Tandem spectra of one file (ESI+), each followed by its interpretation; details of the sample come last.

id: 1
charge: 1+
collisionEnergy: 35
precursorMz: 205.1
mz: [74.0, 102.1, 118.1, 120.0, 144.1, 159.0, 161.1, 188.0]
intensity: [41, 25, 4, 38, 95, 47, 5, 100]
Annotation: Best ion formula, uncertain: C7H13N2O5+. The call may need more than this one scan. Observed at 10.3 min.

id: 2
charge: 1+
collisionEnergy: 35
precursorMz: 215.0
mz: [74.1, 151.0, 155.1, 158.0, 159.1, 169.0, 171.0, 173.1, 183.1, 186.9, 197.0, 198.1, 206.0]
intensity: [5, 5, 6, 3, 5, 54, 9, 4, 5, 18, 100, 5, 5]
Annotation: Best ion formula, uncertain: C6H8NaO7+. The call may need more than this one scan. Observed at 10.3 min.

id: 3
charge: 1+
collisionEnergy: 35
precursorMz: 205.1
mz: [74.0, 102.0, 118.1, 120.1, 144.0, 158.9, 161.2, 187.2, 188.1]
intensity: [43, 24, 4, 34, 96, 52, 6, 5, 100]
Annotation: Best ion formula, uncertain: C7H13N2O5+. The call may need more than this one scan. Observed at 10.3 min.

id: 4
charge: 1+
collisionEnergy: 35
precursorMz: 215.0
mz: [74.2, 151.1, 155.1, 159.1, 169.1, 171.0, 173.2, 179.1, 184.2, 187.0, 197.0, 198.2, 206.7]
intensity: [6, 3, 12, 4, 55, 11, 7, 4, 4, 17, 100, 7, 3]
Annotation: Best ion formula, uncertain: C6H8NaO7+. The call may need more than this one scan. Observed at 10.3 min.

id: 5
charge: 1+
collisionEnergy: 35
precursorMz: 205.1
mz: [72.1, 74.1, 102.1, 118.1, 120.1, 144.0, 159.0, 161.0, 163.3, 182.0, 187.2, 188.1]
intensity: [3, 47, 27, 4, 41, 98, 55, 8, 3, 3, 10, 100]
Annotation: Best ion formula, uncertain: C7H13N2O5+. The call may need more than this one scan. Observed at 10.3 min.

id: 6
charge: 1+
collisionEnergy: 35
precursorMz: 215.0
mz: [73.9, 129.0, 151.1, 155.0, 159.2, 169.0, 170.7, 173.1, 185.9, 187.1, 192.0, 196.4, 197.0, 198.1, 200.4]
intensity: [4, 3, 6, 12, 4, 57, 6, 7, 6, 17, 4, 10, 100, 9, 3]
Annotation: Best ion formula, uncertain: C6H8NaO7+. The call may need more than this one scan. Observed at 10.4 min.

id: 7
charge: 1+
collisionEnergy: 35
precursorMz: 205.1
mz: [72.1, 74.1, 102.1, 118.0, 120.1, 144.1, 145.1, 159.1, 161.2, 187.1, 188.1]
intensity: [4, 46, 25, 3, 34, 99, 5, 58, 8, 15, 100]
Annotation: Best ion formula, uncertain: C7H13N2O5+. The call may need more than this one scan. Observed at 10.4 min.

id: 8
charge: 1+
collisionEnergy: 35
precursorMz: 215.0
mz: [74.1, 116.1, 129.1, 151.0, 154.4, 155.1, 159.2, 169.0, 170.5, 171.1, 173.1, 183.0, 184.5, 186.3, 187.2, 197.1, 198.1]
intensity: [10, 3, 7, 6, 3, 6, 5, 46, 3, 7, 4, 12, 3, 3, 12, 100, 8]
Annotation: Best ion formula, uncertain: C6H8NaO7+. The call may need more than this one scan. Observed at 10.4 min.

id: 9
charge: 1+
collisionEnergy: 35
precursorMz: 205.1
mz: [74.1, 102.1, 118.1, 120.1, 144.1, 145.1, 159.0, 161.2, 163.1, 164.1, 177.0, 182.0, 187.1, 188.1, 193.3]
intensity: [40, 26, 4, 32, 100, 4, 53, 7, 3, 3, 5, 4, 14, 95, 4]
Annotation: Best ion formula, uncertain: C7H13N2O5+. The call may need more than this one scan. Observed at 10.4 min.

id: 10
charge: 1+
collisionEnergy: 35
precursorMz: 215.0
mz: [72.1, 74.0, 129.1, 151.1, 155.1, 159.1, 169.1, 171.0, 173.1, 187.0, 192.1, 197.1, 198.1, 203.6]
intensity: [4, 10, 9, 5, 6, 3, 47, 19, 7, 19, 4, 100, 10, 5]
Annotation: Best ion formula, uncertain: C6H8NaO7+. The call may need more than this one scan. Observed at 10.4 min.

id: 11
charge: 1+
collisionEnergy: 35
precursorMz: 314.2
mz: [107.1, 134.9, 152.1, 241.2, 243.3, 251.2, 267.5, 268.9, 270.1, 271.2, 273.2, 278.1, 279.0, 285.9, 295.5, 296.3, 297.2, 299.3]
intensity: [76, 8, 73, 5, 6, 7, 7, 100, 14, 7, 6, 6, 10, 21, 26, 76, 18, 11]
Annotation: Best ion formula, uncertain: C12H28NO8+. The call may need more than this one scan. Observed at 10.5 min.

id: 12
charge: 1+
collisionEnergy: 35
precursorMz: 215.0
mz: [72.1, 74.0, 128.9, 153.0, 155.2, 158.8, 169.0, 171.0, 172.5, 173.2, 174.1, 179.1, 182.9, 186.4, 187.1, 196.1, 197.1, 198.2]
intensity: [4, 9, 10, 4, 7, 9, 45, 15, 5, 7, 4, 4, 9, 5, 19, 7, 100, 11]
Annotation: Best ion formula, uncertain: C6H8NaO7+. The call may need more than this one scan. Observed at 10.5 min.

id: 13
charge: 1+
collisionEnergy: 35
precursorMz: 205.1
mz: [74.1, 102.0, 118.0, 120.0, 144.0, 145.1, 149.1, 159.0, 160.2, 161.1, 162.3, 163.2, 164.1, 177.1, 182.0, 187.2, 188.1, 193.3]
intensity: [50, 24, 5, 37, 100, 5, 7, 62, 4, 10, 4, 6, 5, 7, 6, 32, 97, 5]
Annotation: Best ion formula, uncertain: C7H13N2O5+. The call may need more than this one scan. Observed at 10.5 min.

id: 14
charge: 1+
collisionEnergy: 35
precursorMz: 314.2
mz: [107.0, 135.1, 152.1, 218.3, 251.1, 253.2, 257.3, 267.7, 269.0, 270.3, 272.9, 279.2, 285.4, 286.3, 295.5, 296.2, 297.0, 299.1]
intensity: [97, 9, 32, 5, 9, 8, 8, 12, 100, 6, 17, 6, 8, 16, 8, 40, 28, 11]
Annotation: Best ion formula, uncertain: C12H28NO8+. The call may need more than this one scan. Observed at 10.5 min.

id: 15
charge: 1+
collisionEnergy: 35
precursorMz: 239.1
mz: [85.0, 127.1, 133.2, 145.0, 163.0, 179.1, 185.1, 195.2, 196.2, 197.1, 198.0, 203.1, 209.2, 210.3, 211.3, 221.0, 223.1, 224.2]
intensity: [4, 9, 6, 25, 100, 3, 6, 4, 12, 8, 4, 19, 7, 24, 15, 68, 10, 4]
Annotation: Best ion formula, uncertain: C9H19O7+. The call may need more than this one scan. Observed at 10.6 min.

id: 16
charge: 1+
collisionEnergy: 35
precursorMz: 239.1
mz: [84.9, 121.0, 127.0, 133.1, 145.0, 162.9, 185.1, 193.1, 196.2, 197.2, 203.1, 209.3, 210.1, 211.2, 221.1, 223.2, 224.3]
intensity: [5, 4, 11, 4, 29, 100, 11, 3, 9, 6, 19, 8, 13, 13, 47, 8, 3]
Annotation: Best ion formula, uncertain: C9H19O7+. The call may need more than this one scan. Observed at 10.6 min.

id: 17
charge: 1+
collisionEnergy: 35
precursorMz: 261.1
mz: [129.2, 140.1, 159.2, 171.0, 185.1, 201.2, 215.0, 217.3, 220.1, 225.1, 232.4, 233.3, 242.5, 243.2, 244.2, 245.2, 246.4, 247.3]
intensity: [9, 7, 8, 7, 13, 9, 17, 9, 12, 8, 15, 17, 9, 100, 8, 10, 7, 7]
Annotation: Best ion formula, uncertain: C9H18NaO7+. The call may need more than this one scan. Observed at 10.6 min.

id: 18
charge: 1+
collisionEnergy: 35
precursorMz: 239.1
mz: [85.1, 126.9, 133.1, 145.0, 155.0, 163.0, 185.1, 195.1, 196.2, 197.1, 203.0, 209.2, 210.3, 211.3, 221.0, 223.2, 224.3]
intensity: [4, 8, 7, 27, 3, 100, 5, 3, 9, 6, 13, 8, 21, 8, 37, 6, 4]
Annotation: Best ion formula, uncertain: C9H19O7+. The call may need more than this one scan. Observed at 10.6 min.

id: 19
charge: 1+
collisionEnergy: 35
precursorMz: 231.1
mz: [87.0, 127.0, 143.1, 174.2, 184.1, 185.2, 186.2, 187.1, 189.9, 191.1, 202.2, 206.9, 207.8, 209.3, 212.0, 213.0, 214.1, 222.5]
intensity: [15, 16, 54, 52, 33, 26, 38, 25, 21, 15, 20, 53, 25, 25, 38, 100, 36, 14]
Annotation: Best ion formula, uncertain: C14H15OS+. The call may need more than this one scan. Observed at 10.6 min.

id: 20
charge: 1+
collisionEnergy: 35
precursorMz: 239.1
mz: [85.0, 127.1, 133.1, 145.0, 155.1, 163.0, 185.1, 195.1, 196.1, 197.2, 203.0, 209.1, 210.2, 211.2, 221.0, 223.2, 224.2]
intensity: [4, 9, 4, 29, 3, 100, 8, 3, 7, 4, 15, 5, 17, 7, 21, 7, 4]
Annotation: Best ion formula, uncertain: C9H19O7+. The call may need more than this one scan. Observed at 10.7 min.

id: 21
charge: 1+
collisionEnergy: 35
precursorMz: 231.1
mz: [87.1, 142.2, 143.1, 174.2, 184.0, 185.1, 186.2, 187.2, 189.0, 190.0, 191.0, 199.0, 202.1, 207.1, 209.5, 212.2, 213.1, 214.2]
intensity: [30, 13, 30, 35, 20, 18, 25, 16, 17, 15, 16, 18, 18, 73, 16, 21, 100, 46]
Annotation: Best ion formula, uncertain: C14H15OS+. The call may need more than this one scan. Observed at 10.7 min.

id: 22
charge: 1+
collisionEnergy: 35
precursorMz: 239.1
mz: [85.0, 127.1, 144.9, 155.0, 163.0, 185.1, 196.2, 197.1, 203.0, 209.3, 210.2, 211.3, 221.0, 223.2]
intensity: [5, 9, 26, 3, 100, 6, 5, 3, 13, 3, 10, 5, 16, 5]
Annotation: Best ion formula, uncertain: C9H19O7+. The call may need more than this one scan. Observed at 10.7 min.

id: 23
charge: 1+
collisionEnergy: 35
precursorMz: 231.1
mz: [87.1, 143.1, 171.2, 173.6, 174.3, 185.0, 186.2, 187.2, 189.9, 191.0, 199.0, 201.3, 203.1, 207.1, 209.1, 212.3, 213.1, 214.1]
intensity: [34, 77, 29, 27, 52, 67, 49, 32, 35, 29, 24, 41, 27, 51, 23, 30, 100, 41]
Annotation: Best ion formula, uncertain: C14H15OS+. The call may need more than this one scan. Observed at 10.7 min.

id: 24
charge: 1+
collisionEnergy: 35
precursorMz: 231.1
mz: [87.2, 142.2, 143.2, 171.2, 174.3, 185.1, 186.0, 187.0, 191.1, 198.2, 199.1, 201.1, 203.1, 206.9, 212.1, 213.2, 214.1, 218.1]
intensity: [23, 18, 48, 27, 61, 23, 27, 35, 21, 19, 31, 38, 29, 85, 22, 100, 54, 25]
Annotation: Best ion formula, uncertain: C14H15OS+. The call may need more than this one scan. Observed at 10.7 min.

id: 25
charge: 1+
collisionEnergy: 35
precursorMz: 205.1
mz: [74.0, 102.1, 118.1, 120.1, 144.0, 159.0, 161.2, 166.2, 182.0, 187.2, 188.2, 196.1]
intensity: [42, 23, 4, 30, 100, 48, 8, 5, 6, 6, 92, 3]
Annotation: Best ion formula, uncertain: C7H13N2O5+. The call may need more than this one scan. Observed at 10.8 min.

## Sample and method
Listed for the study as a whole: Medicago truncatula, blank sample
Mass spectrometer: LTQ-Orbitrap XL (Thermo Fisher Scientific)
Run details: cultivar: Jemalong A17; tissue: shoot; organism: Medicago truncatula
Project: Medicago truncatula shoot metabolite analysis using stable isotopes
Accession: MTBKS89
